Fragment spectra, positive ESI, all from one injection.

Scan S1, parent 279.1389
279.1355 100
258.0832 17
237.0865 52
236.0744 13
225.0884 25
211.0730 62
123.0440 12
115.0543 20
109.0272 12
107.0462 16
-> The ion is C19H19O2+. This scan alone may not settle the call. tR 2.7 min.

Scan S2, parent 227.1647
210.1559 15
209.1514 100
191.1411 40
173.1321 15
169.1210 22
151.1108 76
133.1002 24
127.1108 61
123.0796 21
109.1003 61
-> Ion C13H23O3+, likely [M+H]+ of C13H22O3; structure open. tR 2.9 min.
Chance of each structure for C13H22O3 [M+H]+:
  6,6-dimethyl-2,5,10-undecanetrione, CC(=O)CCCC(C)(C)C(=O)CCC(C)=O (0.19)
  something else (0.81)
Assigned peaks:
  109.1003: C8H13+
  123.0796: C8H11O+
  127.1108: C8H15O+
  133.1002: C10H13+ (loss of C3H10O3)
  151.1108: C10H15O+ (loss of C3H8O2)
  169.1210: C10H17O2+ (loss of C3H6O)
  173.1321: C13H17+ (loss of 3 H2O)
  191.1411: C13H19O+ (loss of 2 H2O)
  209.1514: C13H21O2+ (loss of H2O)

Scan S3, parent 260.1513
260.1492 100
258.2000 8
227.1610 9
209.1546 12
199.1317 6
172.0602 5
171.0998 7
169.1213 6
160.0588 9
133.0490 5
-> Best ion formula, uncertain: C13H18N5O+. This scan alone may not settle the call. tR 2.9 min.

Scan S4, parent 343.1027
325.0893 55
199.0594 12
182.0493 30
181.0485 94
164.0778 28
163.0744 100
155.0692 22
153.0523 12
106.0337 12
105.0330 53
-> Ion C15H19O9+, likely [M+H-H2O]+ of C15H20O10; structure open. This scan alone may not settle the call. tR 2.9 min.
Chance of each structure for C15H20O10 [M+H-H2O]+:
  COc1cc(C(=O)OCC2OC(O)C(O)C(O)C2O)cc(OC)c1O (0.24)
  Benzoic acid + 1O, 2MeO, O-Hex, COc1cc(C(=O)OC2OC(CO)C(O)C(O)C2O)cc(OC)c1O (0.07)
  COc1cc(C(=O)OC2C(O)OC(CO)C(O)C2O)cc(OC)c1O (0.04)
  COc1cc(C(=O)OC2C(O)C(O)OC(CO)C2O)cc(OC)c1O (in silico) (0.03)
  something else (0.62)
Assigned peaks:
  105.0330: C7H5O+
  153.0523: C8H9O3+
  155.0692: C8H11O3+
  163.0744: C10H11O2+
  181.0485: C9H9O4+
  199.0594: C9H11O5+
  325.0893: C15H17O8+ (loss of H2O)

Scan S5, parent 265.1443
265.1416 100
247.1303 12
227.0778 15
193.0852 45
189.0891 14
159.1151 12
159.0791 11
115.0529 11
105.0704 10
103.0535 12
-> Ion C15H21O4+, likely [M+H]+ of C15H20O4; structure open. tR 2.5 min.
Assigned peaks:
  103.0535: C8H7+
  105.0704: C8H9+
  115.0529: C9H7+
  159.0791: C11H11O+
  159.1151: C12H15+
  189.0891: C12H13O2+ (loss of C3H8O2)
  193.0852: C11H13O3+ (loss of C4H8O)
  247.1303: C15H19O3+ (loss of H2O)
  265.1416: C15H21O4+ precursor

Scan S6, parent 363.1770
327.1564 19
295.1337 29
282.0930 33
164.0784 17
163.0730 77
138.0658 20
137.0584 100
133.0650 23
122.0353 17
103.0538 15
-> [M+H]+ of C20H26O6; a weak lead is Secoisolariciresinol, COc1cc(CC(CO)C(CO)Cc2ccc(O)c(OC)c2)ccc1O or something close to it. tR 2.9 min.
Chance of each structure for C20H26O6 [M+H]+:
  Secoisolariciresinol, COc1cc(CC(CO)C(CO)Cc2ccc(O)c(OC)c2)ccc1O (0.34)
  Tetrahydrodehydrodiconiferyl alcohol, COc1cc(CC(CO)c2cc(CCCO)cc(OC)c2O)ccc1O (0.08)
  COc1cc(CC(CO)C(CO)Cc2ccc(O)c(CO)c2)ccc1O (0.07)
  something else (0.51)
Assigned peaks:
  103.0538: C8H7+
  133.0650: C9H9O+
  137.0584: C8H9O2+
  163.0730: C10H11O2+
  295.1337: C19H19O3+ (loss of CH8O3)
  327.1564: C20H23O4+ (loss of 2 H2O)

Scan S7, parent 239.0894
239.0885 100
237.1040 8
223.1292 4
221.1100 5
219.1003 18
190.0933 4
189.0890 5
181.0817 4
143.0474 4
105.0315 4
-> Best ion formula, uncertain: C10H16NaO5+. This ion alone may not settle the call. tR 2.7 min.

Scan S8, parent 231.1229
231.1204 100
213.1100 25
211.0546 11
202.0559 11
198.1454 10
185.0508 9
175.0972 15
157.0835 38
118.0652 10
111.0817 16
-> Best ion formula, uncertain: C11H19O5+. This scan alone may not settle the call. tR 2.6 min.

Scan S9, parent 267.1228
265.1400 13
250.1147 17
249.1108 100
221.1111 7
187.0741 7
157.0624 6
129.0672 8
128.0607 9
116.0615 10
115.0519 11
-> Best ion formula, uncertain: C14H19O5+. This scan alone may not settle the call. tR 2.7 min.
Assigned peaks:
  115.0519: C9H7+
  157.0624: C11H9O+
  187.0741: C12H11O2+ (loss of C2H8O3)
  249.1108: C14H17O4+ (loss of H2O)

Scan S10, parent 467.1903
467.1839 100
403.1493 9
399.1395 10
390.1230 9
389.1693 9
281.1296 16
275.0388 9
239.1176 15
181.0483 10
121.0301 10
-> Best ion formula, uncertain: C21H32NaO10+. This ion alone may not settle the call. tR 2.5 min.

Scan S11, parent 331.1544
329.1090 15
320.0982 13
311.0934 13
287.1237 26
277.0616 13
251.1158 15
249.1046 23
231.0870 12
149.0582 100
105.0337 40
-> Best ion formula, uncertain: C19H23O5+. This scan alone may not settle the call. tR 2.7 min.
Assigned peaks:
  105.0337: C7H5O+
  149.0582: C9H9O2+
  287.1237: C17H19O4+ (loss of C2H4O)

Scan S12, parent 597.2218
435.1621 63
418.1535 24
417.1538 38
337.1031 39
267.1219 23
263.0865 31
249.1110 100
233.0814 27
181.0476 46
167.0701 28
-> Ion C28H37O14+, likely [M+H]+ of C28H36O14; structure open. This scan alone may not settle the call. tR 2.8 min.
Assigned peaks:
  167.0701: C9H11O3+
  181.0476: C9H9O4+
  233.0814: C13H13O4+
  249.1110: C14H17O4+
  263.0865: C21H11+
  267.1219: C14H19O5+
  417.1538: C22H25O8+
  435.1621: C22H27O9+

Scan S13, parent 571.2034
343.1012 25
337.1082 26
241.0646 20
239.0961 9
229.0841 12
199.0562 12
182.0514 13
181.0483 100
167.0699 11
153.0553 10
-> Best ion formula, uncertain: C26H35O14+. tR 2.6 min.
Assigned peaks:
  153.0553: C8H9O3+
  167.0699: C9H11O3+
  181.0483: C9H9O4+
  229.0841: C14H13O3+
  337.1082: C13H21O10+
  343.1012: C15H19O9+

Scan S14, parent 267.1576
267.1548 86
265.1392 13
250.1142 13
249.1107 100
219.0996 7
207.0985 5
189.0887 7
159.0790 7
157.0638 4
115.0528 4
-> Best ion formula, uncertain: C15H23O4+. This scan alone may not settle the call. Much of the strong signal is not assigned to this ion. tR 2.7 min.

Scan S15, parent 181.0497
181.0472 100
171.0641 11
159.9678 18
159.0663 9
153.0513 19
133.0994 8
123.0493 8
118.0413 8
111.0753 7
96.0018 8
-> Best ion formula, uncertain: C9H9O4+. This scan alone may not settle the call. tR 2.8 min.

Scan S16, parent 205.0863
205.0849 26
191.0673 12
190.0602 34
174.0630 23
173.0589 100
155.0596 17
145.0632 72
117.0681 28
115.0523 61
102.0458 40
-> Best ion formula, uncertain: C12H13O3+. This scan alone may not settle the call. tR 3.0 min.
Assigned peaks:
  115.0523: C9H7+ (loss of C3H6O3)
  117.0681: C9H9+ (loss of C3H4O3)
  145.0632: C10H9O+ (loss of C2H4O2)
  173.0589: C11H9O2+ (loss of CH4O)
  191.0673: C11H11O3+ (loss of CH2)
  205.0849: C12H13O3+ precursor

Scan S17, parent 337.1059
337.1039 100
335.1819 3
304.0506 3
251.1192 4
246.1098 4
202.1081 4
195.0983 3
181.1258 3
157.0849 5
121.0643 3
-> Best ion formula, uncertain: C18H18NaO5+. This ion alone may not settle the call. tR 2.6 min.

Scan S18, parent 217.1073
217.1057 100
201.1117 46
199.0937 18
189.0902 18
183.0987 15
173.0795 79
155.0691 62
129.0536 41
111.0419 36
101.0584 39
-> [M+H]+ of C10H16O5; best candidate, uncertain: Lactone G (AA-DEG), O=C1CCCCC(=O)OCCOCCO1. This scan alone may not settle the call. tR 2.7 min.
Chance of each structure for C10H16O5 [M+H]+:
  Lactone G (AA-DEG), O=C1CCCCC(=O)OCCOCCO1 (0.55)
  something else (0.45)
Assigned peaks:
  101.0584: C5H9O2+
  111.0419: C6H7O2+
  129.0536: C6H9O3+ (loss of C4H8O2)
  155.0691: C8H11O3+ (loss of C2H6O2)
  173.0795: C8H13O4+ (loss of C2H4O)
  199.0937: C10H15O4+ (loss of H2O)
  217.1057: C10H17O5+ precursor

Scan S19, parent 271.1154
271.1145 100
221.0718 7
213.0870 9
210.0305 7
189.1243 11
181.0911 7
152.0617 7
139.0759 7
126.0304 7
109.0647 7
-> The ion is C11H20NaO6+. This ion alone may not settle the call. tR 2.6 min.

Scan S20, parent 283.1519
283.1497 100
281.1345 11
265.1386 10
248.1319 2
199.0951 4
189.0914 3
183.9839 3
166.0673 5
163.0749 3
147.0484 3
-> Best ion formula, uncertain: C15H23O5+. This scan alone may not settle the call. tR 2.5 min.

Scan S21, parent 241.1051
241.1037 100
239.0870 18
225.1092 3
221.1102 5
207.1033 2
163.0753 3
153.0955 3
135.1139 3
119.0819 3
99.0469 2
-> The ion is C10H18NaO5+. This ion alone may not settle the call. tR 2.7 min.

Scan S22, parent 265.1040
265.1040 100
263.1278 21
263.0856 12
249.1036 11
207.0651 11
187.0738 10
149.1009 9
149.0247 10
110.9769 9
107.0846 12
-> Best ion formula, uncertain: C14H17O5+. This scan alone may not settle the call. tR 2.8 min.

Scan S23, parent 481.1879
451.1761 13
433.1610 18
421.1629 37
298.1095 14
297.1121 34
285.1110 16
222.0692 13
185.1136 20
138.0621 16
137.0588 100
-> Best ion formula, uncertain: C27H29O8+. This scan alone may not settle the call. tR 3.0 min.
Assigned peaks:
  137.0588: C8H9O2+
  285.1110: C17H17O4+
  297.1121: C18H17O4+
  421.1629: C25H25O6+ (loss of C2H4O2)
  433.1610: C26H25O6+ (loss of CH4O2)
  451.1761: C26H27O7+ (loss of CH2O)

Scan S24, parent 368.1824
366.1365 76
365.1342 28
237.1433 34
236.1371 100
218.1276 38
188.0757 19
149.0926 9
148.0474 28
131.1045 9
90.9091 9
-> Ion C17H26N3O6+, likely [M+H]+ of C17H25N3O6; structure open. This scan alone may not settle the call. tR 2.8 min.
Chance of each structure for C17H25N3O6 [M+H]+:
  CCCCCC(O)c1cnc2ccn(C3OC(CO)C(O)C3O)c(=O)n12 (in silico) (0.11)
  something else (0.89)
Assigned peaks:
  149.0926: C5H13N2O3+
  218.1276: C12H16N3O+
  236.1371: C12H18N3O2+

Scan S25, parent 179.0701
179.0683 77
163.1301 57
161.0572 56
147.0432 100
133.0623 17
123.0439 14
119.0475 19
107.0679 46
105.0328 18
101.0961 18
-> Ion C10H11O3+, likely [M+H]+ of C10H10O3; structure open. tR 3.0 min.
Chance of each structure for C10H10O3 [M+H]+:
  Methyl 4-hydroxycinnamate, COC(=O)C=Cc1ccc(O)cc1 (0.11)
  Coniferyl aldehyde, COc1cc(C=CC=O)ccc1O (0.07)
  something else (0.82)
Assigned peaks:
  105.0328: C7H5O+ (loss of C3H6O2)
  119.0475: C8H7O+ (loss of C2H4O2)
  123.0439: C7H7O2+ (loss of C3H4O)
  133.0623: C9H9O+ (loss of CH2O2)
  147.0432: C9H7O2+ (loss of CH4O)
  161.0572: C10H9O2+ (loss of H2O)
  179.0683: C10H11O3+ precursor

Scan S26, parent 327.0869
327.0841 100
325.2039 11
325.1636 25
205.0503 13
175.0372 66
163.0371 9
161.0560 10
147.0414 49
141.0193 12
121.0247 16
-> Best ion formula, uncertain: C18H15O6+. This scan alone may not settle the call. tR 2.6 min.

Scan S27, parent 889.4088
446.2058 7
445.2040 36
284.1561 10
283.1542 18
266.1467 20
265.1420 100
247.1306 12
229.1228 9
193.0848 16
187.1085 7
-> Best ion formula, uncertain: C42H65O20+. tR 2.5 min.
Assigned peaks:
  187.1085: C13H15O+
  193.0848: C11H13O3+
  229.1228: C15H17O2+
  247.1306: C15H19O3+
  265.1420: C15H21O4+
  283.1542: C15H23O5+
  445.2040: C21H33O10+

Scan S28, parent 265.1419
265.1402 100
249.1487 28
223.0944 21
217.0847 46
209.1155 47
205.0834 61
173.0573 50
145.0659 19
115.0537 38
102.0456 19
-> Best ion formula, uncertain: C15H21O4+. tR 3.1 min.
Assigned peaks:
  115.0537: C9H7+
  145.0659: C10H9O+
  205.0834: C12H13O3+ (loss of C3H8O)
  209.1155: C12H17O3+ (loss of C3H4O)
  217.0847: C13H13O3+ (loss of C2H8O)
  223.0944: C12H15O4+ (loss of C3H6)
  265.1402: C15H21O4+ precursor

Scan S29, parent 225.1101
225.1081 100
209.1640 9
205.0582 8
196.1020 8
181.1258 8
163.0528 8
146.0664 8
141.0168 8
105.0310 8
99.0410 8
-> Best ion formula, uncertain: C12H17O4+. This spectrum alone may not be enough to confirm it. tR 2.6 min.

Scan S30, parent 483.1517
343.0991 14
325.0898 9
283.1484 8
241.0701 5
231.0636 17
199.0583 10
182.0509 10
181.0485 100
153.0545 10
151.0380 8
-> [M+H]+ of C22H26O12; a weak lead is 4-Hydroxy-2-methoxyphenol 1-O-(6-O-syringoyl)glucoside, COc1cc(O)ccc1OC1OC(COC(=O)c2cc(OC)c(O)c(OC)c2)C(O)C(O)C1O or something close to it. Class: Tannins. tR 2.8 min.
Chance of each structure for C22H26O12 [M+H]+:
  4-Hydroxy-2-methoxyphenol 1-O-(6-O-syringoyl)glucoside, COc1cc(O)ccc1OC1OC(COC(=O)c2cc(OC)c(O)c(OC)c2)C(O)C(O)C1O (0.20)
  COc1cc(OC2OC(COC(=O)c3cc(OC)c(O)c(OC)c3)C(O)C(O)C2O)ccc1O (0.11)
  something else (0.69)
Assigned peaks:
  151.0380: C8H7O3+
  153.0545: C8H9O3+
  181.0485: C9H9O4+
  199.0583: C9H11O5+
  231.0636: C13H11O4+
  241.0701: C11H13O6+
  325.0898: C15H17O8+
  343.0991: C15H19O9+

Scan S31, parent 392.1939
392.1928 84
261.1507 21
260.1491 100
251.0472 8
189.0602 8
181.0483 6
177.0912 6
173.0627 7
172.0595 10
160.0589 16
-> Ion C18H26N5O5+, likely [M+H]+ of C18H25N5O5; structure open. Class: Purine nucleosides. This scan alone may not settle the call. tR 2.9 min.
Chance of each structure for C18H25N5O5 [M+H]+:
  CCCCCC(O)c1cnc2c3ncn(C4OC(CO)C(O)C4O)c3ncn12 (in silico) (0.16)
  CCCCCC(O)C#Cc1nc(N)c2ncn(C3OC(CO)C(O)C3O)c2n1 (0.09)
  something else (0.75)
Assigned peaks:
  160.0589: C6H10NO4+
  177.0912: C11H13O2+
  189.0602: C5H9N4O4+
  260.1491: C13H18N5O+
  392.1928: C18H26N5O5+ precursor

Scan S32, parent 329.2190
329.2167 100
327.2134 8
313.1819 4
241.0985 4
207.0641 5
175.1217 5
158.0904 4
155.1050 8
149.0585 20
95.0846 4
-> Best ion formula, uncertain: C15H29N4O4+. This spectrum alone may not be enough to confirm it. tR 2.8 min.
Assigned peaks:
  95.0846: C7H11+
  149.0585: C9H9O2+
  155.1050: C9H15O2+
  158.0904: C6H12N3O2+
  175.1217: C11H15N2+
  313.1819: C14H25N4O4+ (loss of CH4)

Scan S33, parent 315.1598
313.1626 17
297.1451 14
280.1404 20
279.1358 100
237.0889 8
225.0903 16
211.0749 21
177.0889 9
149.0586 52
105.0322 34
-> Ion C19H23O4+, likely [M+H]+ of C19H22O4; structure open. tR 2.7 min.
Assigned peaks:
  105.0322: C7H5O+
  149.0586: C9H9O2+
  177.0889: C11H13O2+
  211.0749: C14H11O2+
  225.0903: C15H13O2+ (loss of C4H10O2)
  237.0889: C16H13O2+ (loss of C3H10O2)
  279.1358: C19H19O2+ (loss of 2 H2O)
  297.1451: C19H21O3+ (loss of H2O)

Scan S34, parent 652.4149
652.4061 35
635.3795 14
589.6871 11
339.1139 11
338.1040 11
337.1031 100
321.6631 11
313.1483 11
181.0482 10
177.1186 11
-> Best ion formula, uncertain: C28H62NO15+. This scan alone may not settle the call. tR 3.0 min.

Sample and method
Source: Homo sapiens
Acquired on: maXis
Material: skin swab
Project: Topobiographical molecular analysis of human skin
